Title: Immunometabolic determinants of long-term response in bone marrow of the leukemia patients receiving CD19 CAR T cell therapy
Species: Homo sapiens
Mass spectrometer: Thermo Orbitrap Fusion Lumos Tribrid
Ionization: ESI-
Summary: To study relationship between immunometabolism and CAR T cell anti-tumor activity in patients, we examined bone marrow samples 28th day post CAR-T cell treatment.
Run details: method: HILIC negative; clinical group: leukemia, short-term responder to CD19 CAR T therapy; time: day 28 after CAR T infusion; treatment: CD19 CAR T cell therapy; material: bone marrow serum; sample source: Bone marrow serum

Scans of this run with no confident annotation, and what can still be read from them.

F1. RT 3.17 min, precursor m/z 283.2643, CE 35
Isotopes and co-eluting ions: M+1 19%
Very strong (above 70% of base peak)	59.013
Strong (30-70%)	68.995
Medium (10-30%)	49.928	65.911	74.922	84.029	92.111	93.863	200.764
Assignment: Likely formula C18H36O2 ([M-H]-, ion C18H35O2-). Some main peaks are unassigned, so the spectrum may be mixed.

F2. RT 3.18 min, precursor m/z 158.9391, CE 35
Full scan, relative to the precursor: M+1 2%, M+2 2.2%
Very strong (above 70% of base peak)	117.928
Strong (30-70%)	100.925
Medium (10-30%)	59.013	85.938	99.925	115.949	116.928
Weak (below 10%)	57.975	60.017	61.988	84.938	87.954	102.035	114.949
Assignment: Likely inorganic or metal-containing ion.

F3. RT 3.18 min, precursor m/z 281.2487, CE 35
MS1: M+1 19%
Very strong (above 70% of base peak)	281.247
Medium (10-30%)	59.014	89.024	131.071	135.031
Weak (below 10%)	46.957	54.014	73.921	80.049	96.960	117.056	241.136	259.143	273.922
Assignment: Ion formula probably C18H33O2-. A better scan would help confirm this.
